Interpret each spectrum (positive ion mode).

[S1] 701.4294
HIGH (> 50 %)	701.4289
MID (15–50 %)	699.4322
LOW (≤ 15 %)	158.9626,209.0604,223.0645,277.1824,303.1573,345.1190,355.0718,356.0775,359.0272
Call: Best ion formula, uncertain: C40H61O10+. This scan alone may not settle the call. It comes off at 11.7 min.

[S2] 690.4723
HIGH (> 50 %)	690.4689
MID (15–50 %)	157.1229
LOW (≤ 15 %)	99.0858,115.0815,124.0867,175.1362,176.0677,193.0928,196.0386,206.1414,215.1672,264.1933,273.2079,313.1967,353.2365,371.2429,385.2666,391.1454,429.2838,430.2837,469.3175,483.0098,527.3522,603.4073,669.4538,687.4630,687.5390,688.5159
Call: Low-mass fragments fit 157.1229 C9H17O2+, 124.0867 C6H10N3+. Formula: undetermined. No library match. It comes off at 11.7 min.

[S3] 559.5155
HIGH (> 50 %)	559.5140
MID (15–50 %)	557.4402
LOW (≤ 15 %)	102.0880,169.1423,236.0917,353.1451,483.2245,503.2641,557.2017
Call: Best ion formula, uncertain: C34H68N2NaO2+. This ion alone may not settle the call. It comes off at 11.7 min.

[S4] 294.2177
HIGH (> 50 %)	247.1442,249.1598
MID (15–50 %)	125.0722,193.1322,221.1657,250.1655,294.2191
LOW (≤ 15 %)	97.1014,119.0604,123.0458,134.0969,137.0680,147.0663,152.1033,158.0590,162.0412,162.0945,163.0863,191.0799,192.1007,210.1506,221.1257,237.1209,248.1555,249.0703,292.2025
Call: Neutral losses: C2H7N to 249.1598. Low-mass fragments fit 134.0969 C9H12N+, 119.0604 C7H7N2+, 97.1014 C7H13+. Formula: undetermined. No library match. It comes off at 11.2 min.

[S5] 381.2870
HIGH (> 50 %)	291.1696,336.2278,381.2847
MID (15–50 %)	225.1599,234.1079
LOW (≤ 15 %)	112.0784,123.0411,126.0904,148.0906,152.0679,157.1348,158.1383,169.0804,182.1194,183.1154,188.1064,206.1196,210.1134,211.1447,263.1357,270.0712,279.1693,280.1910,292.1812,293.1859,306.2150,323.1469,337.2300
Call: Ion C20H37N4O3+, likely [M+H]+ of C20H36N4O3; structure open. It comes off at 11.9 min.

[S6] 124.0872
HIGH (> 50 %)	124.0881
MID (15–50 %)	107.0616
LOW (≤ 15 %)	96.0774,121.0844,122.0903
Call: The ion is C6H10N3+. This scan alone may not settle the call. It comes off at 13.0 min.

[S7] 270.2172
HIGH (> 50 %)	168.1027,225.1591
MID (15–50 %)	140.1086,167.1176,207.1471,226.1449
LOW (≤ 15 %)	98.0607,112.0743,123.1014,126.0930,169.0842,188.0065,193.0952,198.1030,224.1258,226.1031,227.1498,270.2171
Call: Ion C14H28N3O2+, likely [M+H]+ of C14H27N3O2; structure open. This scan alone may not settle the call. (p = 0.83). It comes off at 12.5 min.
Peak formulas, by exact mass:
98.0607 = C5H8NO+
167.1176 = C9H15N2O+
168.1027 = C9H14NO2+
225.1591 = C12H21N2O2+ loss of C2H7N
270.2171 = precursor

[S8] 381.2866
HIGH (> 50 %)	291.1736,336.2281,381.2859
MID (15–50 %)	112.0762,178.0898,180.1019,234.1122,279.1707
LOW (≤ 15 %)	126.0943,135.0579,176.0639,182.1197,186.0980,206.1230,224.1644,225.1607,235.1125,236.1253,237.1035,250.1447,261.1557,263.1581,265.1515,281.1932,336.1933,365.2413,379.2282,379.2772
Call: Neutral losses: C2H7N to 336.2281. Low-mass fragments fit 112.0762 C6H10NO+. Formula: undetermined. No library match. It comes off at 12.4 min.

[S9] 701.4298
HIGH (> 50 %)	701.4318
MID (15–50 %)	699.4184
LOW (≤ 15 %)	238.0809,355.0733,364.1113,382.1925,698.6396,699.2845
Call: Best ion formula, uncertain: C40H61O10+. This scan alone may not settle the call. It comes off at 11.7 min.

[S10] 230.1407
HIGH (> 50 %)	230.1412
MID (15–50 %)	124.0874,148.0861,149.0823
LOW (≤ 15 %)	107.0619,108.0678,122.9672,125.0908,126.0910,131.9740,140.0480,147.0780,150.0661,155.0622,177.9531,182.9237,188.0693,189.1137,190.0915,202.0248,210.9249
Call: Best ion formula, uncertain: C12H16N5+. This ion alone may not settle the call. (p = 0.66). It comes off at 13.1 min.
Peak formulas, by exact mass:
124.0874 = C6H10N3+
148.0861 = C8H10N3+ loss of C4H6N2
149.0823 = C7H9N4+ loss of C5H7N
189.1137 = C10H13N4+ loss of C2H3N
230.1412 = precursor

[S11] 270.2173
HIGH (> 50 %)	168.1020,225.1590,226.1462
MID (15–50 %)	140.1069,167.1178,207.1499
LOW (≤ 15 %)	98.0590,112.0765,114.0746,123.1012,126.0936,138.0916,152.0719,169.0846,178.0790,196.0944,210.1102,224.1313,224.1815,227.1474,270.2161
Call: Best ion formula, uncertain: C14H28N3O2+. (p = 0.86). It comes off at 11.4 min.
Peak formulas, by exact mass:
112.0765 = C6H10NO+
138.0916 = C8H12NO+
140.1069 = C8H14NO+
167.1178 = C9H15N2O+
168.1020 = C9H14NO2+
207.1499 = C12H19N2O+ loss of C2H9NO
225.1590 = C12H21N2O2+ loss of C2H7N
270.2161 = precursor

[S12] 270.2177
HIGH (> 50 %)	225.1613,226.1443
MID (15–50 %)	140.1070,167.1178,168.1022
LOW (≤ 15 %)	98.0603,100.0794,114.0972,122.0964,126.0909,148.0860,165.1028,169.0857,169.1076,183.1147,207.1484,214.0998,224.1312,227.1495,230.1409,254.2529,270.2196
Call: Best ion formula, uncertain: C14H28N3O2+. (p = 0.86). It comes off at 12.0 min.
Peak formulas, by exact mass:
98.0603 = C5H8NO+
122.0964 = C8H12N+
126.0909 = C7H12NO+
140.1070 = C8H14NO+
148.0860 = C8H10N3+
167.1178 = C9H15N2O+
168.1022 = C9H14NO2+
207.1484 = C12H19N2O+ loss of C2H9NO
225.1613 = C12H21N2O2+ loss of C2H7N
270.2196 = precursor

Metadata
Species: Staphylococcus aureus
Mass spectrometer: maXis
Extract: methanol-water (4:1)
Strain: JE2
Material: culture XAD16 extract
Method: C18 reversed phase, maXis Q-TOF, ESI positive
Treatment: monoculture
Setting: anaerobic
Medium: BHI with XAD16
Title: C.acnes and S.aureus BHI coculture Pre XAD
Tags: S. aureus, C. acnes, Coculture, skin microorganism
